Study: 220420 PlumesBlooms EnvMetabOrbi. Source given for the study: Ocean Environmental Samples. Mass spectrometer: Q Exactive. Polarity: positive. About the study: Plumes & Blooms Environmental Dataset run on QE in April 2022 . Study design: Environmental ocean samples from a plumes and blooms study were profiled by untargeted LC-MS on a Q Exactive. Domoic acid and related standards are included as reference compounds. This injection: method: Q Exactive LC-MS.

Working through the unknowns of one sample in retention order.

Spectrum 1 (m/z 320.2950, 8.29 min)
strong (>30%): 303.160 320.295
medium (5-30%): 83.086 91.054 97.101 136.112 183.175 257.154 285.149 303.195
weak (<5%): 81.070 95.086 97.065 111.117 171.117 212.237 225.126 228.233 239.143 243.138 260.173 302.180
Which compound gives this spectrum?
Likely formula C21H38NO ([M]+, ion C21H38NO+).

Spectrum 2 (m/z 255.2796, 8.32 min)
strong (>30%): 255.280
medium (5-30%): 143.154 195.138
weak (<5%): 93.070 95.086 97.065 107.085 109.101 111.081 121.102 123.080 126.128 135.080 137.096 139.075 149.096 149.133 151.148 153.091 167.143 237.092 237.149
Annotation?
Fragments with one fitting formula: 143.154 C8H19N2+, 126.128 C8H16N+.

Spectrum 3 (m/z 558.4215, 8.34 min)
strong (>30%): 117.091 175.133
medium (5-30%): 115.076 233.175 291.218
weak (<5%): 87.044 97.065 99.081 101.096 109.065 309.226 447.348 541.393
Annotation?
Tentatively PPG (9), CC(O)COC(C)COC(C)COC(C)COC(C)COC(C)COC(C)COC(C)COC(C)CO (C27H56O10, [M+NH4]+). (p = 0.66).
Possible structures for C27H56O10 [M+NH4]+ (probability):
0.66 PPG (9), CC(O)COC(C)COC(C)COC(C)COC(C)COC(C)COC(C)COC(C)COC(C)CO
0.34 not listed
Peak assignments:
115.076 = C6H11O2+
117.091 = C6H13O2+
175.133 = C9H19O3+
233.175 = C12H25O4+
291.218 = C15H31O5+

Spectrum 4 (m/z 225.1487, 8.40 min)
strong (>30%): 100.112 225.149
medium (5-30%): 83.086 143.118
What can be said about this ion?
Ion formula C13H21O3+; adduct and structure open. This scan alone may not settle the call.

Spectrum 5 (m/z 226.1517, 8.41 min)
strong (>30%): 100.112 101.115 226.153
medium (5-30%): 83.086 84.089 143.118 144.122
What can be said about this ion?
Ion formula probably C13H21O3+. What was isolated is the M+1 isotope of that ion.

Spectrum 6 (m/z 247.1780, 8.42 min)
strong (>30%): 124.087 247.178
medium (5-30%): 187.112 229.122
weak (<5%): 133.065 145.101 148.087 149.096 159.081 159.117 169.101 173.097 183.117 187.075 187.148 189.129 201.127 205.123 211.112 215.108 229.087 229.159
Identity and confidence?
Ion formula probably C13H24N2NaO+. This ion alone may not settle the call.

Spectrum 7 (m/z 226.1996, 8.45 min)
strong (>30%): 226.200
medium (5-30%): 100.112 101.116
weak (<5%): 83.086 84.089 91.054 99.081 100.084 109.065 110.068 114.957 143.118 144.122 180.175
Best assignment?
Best structure, with high confidence: Dicyclohexylurea, O=C(NC1CCCCC1)NC1CCCCC1 (C13H24N2O, [M+H]+). What was isolated is the M+1 isotope of that ion. (p = 0.91)

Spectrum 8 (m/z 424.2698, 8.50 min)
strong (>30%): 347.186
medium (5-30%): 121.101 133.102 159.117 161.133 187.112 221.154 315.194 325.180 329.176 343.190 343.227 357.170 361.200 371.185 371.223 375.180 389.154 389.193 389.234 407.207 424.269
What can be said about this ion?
Likely formula C23H34O6 ([M+NH4]+, ion C23H38NO6+). (p = 0.85).
Peak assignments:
121.101 = C9H13+
133.102 = C10H13+
159.117 = C12H15+
161.133 = C12H17+
187.112 = C13H15O+
221.154 = C14H21O2+
325.180 = C21H25O3+ loss of C2H13NO3
329.176 = C20H25O4+ loss of C3H13NO2
343.190 = C21H27O4+ loss of C2H11NO2
343.227 = C22H31O3+ loss of CH7NO3
347.186 = C20H27O5+ loss of C3H11NO
371.223 = C23H31O4+ loss of 2 H2O + NH3
424.269 = C23H38NO6+ (precursor)

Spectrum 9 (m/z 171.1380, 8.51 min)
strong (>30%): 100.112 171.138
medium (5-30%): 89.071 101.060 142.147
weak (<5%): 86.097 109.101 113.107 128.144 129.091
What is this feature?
Likely formula C10H18O2 ([M+H]+, ion C10H19O2+). Some main peaks are unassigned, so the spectrum may be mixed.

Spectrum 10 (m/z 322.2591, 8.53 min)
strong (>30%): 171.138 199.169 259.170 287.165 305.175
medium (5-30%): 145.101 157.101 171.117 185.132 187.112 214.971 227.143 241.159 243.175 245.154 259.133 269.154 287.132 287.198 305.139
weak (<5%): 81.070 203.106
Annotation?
Ion formula C16H36NO5+; adduct and structure open. Some main peaks are unassigned, so the spectrum may be mixed.

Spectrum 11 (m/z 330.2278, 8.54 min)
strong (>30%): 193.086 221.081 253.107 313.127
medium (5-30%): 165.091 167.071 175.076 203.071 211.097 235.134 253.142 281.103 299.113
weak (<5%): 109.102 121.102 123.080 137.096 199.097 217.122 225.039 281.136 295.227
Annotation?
Ion formula probably C17H32NO5+. Some main peaks are unassigned, so the spectrum may be mixed.

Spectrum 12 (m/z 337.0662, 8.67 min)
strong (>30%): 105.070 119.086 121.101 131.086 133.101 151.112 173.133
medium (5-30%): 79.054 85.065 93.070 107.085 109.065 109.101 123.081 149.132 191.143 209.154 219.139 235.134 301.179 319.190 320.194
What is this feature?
Fragments with one fitting formula: 133.101 C10H13+, 131.086 C10H11+, 123.081 C8H11O+, 121.101 C9H13+, 119.086 C9H11+, 109.101 C8H13+, 109.065 C7H9O+, 107.085 C8H11+, 105.070 C8H9+, 93.070 C7H9+, 85.065 C5H9O+, 79.054 C6H7+.

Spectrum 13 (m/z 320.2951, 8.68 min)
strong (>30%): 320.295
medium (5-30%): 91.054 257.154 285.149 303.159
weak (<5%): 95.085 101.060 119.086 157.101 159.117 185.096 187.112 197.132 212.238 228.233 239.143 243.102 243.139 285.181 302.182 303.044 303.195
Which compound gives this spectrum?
Ion formula probably C21H38NO+.

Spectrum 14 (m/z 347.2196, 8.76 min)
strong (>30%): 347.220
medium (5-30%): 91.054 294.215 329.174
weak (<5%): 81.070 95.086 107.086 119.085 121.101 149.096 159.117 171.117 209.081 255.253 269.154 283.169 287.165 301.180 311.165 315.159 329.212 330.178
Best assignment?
Ion formula C19H32NaO4+; adduct and structure open. This ion alone may not settle the call.

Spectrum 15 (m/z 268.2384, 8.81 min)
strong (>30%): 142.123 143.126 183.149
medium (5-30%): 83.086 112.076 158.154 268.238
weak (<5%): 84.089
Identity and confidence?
Fragments with one fitting formula: 158.154 C9H20NO+, 142.123 C8H16NO+, 112.076 C6H10NO+, 83.086 C6H11+.

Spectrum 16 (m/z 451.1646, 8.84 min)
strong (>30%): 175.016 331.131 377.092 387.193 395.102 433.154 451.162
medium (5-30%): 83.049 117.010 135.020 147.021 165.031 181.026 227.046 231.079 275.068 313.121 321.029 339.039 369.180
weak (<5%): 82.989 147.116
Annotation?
Precursor loses H2O to 433.154, C4H8 to 395.102. Candidate ion formulas, none certain: C19H33O8P2+, score 0.83; C24H29NaO5P+, score 0.15. Top candidate: [M+H]+ of C19H32O8P2. Assuming C19H33O8P2+: main product ions: 433.154 C19H31O7P2+, 395.102 C15H25O8P2+, 377.092 C15H23O7P2+, 339.039 C11H17O8P2+, 321.029 C11H15O7P2+, 313.121 C15H22O5P+, 231.079 C10H16O4P+, 181.026 C5H10O5P+, 175.016 C6H8O4P+, 165.031 C5H10O4P+, 147.116 C11H15+, 147.021 C5H8O3P+, 135.020 C4H8O3P+, 83.049 C5H7O+.

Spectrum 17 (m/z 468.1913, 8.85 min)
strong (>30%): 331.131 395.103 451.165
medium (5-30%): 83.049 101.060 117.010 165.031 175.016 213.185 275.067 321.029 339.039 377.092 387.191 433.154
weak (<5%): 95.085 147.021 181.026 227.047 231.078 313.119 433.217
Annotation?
Precursor loses NH3 to 451.165, H2O + NH3 to 433.154. Fragments with one fitting formula: 101.060 C5H9O2+, 83.049 C5H7O+.

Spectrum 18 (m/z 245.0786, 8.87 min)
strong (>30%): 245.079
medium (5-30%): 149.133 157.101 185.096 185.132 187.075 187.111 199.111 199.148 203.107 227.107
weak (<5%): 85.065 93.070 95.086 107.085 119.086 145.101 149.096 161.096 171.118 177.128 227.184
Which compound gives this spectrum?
Ion formula C12H14NaO4+; adduct and structure open. This ion alone may not settle the call.

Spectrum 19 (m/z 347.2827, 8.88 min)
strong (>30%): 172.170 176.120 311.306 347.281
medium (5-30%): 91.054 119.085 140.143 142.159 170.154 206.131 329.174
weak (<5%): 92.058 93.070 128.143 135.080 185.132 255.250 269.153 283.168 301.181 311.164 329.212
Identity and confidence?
Precursor loses HCl to 311.306. Fragments with one fitting formula: 172.170 C10H22NO+, 170.154 C10H20NO+, 142.159 C9H20N+, 140.143 C9H18N+, 135.080 C9H11O+, 128.143 C8H18N+, 119.085 C9H11+, 93.070 C7H9+, 91.054 C7H7+.

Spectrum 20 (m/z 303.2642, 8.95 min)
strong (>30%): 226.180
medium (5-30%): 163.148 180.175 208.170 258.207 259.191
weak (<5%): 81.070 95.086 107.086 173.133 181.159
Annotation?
Ion formula probably C16H35N2O3+. (p = 0.60).
Peak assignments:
163.148 = C12H19+
208.170 = C13H22NO+ loss of C3H13NO2
226.180 = C13H24NO2+ loss of C3H11NO
258.207 = C14H28NO3+ loss of C2H7N

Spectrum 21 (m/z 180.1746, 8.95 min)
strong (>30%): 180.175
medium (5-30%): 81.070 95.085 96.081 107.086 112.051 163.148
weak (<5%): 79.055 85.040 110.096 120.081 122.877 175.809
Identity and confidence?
Likely formula C12H21N ([M+H]+, ion C12H22N+). (p = 0.82).
Possible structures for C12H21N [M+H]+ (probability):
0.08 rimantadine, CC(N)C12CC3CC(CC(C3)C1)C2
0.05 2,3,4,4a,4b,5,6,7,8,8a,9,9a-dodecahydro-1H-carbazole, C1CCC2C(C1)NC1CCCCC12
0.05 Memantine, CC12CC3CC(C)(C1)CC(N)(C3)C2
0.82 not listed
Peak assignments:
79.055 = C6H7+
81.070 = C6H9+ loss of C6H13N
95.085 = C7H11+ loss of C5H11N
96.081 = C6H10N+ loss of C6H12
107.086 = C8H11+ loss of C4H11N
110.096 = C7H12N+ loss of C5H10
163.148 = C12H19+ loss of NH3
180.175 = C12H22N+ (precursor)

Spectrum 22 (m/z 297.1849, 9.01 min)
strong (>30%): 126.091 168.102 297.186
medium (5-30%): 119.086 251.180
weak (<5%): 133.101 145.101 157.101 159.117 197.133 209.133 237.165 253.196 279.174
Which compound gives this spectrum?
Ion formula C20H25O2+; adduct and structure open. Some main peaks are unassigned, so the spectrum may be mixed.
